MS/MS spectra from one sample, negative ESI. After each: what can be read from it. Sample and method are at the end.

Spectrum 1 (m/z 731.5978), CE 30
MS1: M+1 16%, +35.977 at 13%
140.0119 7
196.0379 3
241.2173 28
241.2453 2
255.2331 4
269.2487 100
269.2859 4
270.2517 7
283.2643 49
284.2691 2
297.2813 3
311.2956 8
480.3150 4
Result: A weak lead: PE-Cer 39:1;O2, C41H83N2O6P, [M-H]-. The selected precursor is its M+2 isotope peak. (p = 0.68). RT 16.3 min.

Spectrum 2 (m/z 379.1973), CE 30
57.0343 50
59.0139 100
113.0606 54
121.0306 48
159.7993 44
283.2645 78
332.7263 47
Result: Best ion formula, uncertain: C17H31O9-. The spectrum may be mixed. RT 16.3 min.

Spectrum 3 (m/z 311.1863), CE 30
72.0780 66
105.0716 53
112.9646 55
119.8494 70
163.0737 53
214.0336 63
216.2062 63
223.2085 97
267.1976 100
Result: Best ion formula, uncertain: C17H27O5-. The spectrum may be mixed. RT 16.3 min.

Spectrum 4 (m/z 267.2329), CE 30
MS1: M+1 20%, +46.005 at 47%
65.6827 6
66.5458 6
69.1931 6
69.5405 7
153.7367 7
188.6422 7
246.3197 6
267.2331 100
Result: The ion is C17H31O2-. Possibly formed in the source. RT 16.3 min.

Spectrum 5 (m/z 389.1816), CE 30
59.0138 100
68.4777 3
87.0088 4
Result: Best ion formula, uncertain: C18H29O9-. (p = 0.67) The spectrum may be mixed. RT 16.3 min.
Assigned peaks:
59.0138 C2H3O2-

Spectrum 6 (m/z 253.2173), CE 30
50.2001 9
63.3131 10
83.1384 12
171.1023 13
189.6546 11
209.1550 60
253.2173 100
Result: Probably FA 16:1, C16H30O2, as [M-H]-. (p = 0.71) The spectrum may be mixed. RT 16.3 min.
Assigned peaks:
253.2173 C16H29O2- (precursor)
209.1550 C13H21O2- (loss of C3H8)

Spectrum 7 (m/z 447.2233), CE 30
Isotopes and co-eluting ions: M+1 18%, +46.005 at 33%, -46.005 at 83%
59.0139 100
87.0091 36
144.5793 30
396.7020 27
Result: Best ion formula, uncertain: C21H35O10-. (p = 0.89). RT 16.3 min.
Assigned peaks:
87.0091 C3H3O3-
59.0139 C2H3O2-

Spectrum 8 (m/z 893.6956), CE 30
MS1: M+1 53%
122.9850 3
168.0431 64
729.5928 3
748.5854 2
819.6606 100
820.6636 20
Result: A weak lead: SM 41:0;O4, C46H95N2O8P, [M+CH3COO]-. (p = 0.95). RT 16.3 min.
Assigned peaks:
819.6606 C45H92N2O8P- (loss of C3H6O2)
168.0431 C4H11NO4P-

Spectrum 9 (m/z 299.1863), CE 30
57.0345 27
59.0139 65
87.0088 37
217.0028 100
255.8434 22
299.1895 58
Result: No annotation. The spectrum may be mixed. RT 16.3 min.

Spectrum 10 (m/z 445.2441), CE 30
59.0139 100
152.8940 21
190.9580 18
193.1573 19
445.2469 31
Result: The ion is C22H37O9-. This scan alone may not settle the call. (p = 0.91) The spectrum may be mixed. RT 16.3 min.
Assigned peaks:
445.2469 C22H37O9- (precursor)
59.0139 C2H3O2-

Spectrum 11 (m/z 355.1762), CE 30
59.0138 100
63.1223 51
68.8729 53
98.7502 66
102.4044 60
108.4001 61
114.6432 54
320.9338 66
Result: Best ion formula, uncertain: C18H27O7-. Another ion of the same compound would help confirm this. Some main peaks are unassigned, so the spectrum may be mixed. The spectrum may be mixed. RT 16.3 min.

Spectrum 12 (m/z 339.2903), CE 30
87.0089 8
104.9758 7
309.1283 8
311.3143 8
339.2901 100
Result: Best ion formula, uncertain: C21H39O3-. The spectrum may be mixed. RT 16.3 min.

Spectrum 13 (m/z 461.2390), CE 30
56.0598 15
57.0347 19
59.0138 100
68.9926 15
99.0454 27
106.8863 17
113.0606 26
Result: Best ion formula, uncertain: C22H37O10-. (p = 0.71) The spectrum may be mixed. RT 16.3 min.
Assigned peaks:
113.0606 C6H9O2-
99.0454 C5H7O2-
59.0138 C2H3O2-
57.0347 C3H5O-

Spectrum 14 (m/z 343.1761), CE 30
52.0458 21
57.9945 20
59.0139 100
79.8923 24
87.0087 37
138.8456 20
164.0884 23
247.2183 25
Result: Best ion formula, uncertain: C17H27O7-. (p = 0.69) The spectrum may be mixed. RT 16.3 min.
Assigned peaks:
87.0087 C3H3O3-
59.0139 C2H3O2-

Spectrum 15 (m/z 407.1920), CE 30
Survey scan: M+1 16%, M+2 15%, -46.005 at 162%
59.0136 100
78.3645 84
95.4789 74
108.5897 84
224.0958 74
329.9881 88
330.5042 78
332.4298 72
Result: Best ion formula, uncertain: C18H31O10-. Some main peaks are unassigned, so the spectrum may be mixed. RT 16.3 min.

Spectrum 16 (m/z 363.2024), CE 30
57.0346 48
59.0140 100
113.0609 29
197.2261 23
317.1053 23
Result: The ion is C17H31O8-. This scan alone may not settle the call. (p = 0.90) The spectrum may be mixed. RT 16.3 min.
Assigned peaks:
113.0609 C6H9O2-
59.0140 C2H3O2-
57.0346 C3H5O-

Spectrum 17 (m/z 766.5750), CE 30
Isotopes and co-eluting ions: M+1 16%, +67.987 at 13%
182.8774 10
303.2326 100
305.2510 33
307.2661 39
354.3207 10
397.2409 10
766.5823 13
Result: The ion is C44H81NO7P-. This scan alone may not settle the call. RT 16.3 min.

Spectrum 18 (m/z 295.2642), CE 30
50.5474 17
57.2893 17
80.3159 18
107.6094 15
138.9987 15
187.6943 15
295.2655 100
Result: The ion is C19H35O2-. Possibly formed in the source. The spectrum may be mixed. RT 16.3 min.

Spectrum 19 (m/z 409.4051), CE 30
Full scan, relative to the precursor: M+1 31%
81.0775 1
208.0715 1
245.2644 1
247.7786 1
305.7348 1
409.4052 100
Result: Best ion formula, uncertain: C27H53O2-. This scan alone may not settle the call. RT 16.3 min.

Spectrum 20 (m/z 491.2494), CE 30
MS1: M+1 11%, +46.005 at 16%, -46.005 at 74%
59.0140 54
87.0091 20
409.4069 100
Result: Best ion formula, uncertain: C23H39O11-. This scan alone may not settle the call. RT 16.3 min.

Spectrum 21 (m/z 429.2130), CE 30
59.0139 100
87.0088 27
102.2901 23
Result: Best ion formula, uncertain: C21H33O9-. (p = 0.62) The spectrum may be mixed. RT 16.3 min.
Assigned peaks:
87.0088 C3H3O3-
59.0139 C2H3O2-

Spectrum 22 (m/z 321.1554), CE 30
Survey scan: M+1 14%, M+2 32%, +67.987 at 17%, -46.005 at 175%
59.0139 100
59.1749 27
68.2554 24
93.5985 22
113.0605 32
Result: The ion is C14H25O8-. This scan alone may not settle the call. (p = 0.96). RT 16.3 min.
Assigned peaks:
113.0605 C6H9O2-
59.0139 C2H3O2-

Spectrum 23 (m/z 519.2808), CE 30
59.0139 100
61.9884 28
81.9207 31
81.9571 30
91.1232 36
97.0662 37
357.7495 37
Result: Best ion formula, uncertain: C25H43O11-. This scan alone may not settle the call. Some main peaks are unassigned, so the spectrum may be mixed. The spectrum may be mixed. RT 16.3 min.

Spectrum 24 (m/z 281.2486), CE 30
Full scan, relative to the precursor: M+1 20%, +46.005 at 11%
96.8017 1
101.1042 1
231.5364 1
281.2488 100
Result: Best ion formula, uncertain: C18H33O2-. This scan alone may not settle the call. RT 16.3 min.

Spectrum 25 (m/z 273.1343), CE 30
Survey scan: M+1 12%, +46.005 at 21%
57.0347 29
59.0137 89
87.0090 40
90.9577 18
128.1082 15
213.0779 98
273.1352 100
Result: The ion is C13H21O6-. (p = 1.00). RT 16.3 min.
Assigned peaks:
273.1352 C13H21O6- (precursor)
87.0090 C3H3O3-
59.0137 C2H3O2-
57.0347 C3H5O-

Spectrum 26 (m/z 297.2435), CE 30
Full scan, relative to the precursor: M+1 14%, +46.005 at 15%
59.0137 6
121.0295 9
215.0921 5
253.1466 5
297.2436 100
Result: Best ion formula, uncertain: C18H33O3-. RT 16.3 min.

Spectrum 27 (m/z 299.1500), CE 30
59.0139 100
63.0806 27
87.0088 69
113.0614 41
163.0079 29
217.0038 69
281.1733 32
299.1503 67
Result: Best ion formula, uncertain: C15H23O6-. This scan alone may not settle the call. (p = 0.80) The spectrum may be mixed. RT 16.3 min.
Assigned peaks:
299.1503 C15H23O6- (precursor)
113.0614 C6H9O2-
87.0088 C3H3O3-
59.0139 C2H3O2-

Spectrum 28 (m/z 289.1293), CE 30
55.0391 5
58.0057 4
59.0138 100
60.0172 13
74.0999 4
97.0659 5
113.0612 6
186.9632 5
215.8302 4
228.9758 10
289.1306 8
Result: Best ion formula, uncertain: C13H21O7-. (p = 0.80) The spectrum may be mixed. RT 16.3 min.
Assigned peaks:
289.1306 C13H21O7- (precursor)
113.0612 C6H9O2-
97.0659 C6H9O-
59.0138 C2H3O2-

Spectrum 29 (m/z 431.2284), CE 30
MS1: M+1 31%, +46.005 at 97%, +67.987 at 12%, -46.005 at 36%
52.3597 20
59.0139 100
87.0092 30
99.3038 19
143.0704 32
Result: Best ion formula, uncertain: C21H35O9-. (p = 0.68). RT 16.3 min.
Assigned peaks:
143.0704 C7H11O3-
87.0092 C3H3O3-
59.0139 C2H3O2-

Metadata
Species: Caenorhabditis elegans
Acquired on: Thermo Orbitrap ID-X Tribrid
Study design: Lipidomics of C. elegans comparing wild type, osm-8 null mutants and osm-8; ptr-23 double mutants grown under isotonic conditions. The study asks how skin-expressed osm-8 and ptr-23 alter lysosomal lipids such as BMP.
Run details: time: day 1 adult; method: negative mode lipidomics, C18; medium: NGM plates with OP50, 51 mM NaCl; material: whole worms (day 1 adults); genotype: osm-8(dr170) mutant
Dataset: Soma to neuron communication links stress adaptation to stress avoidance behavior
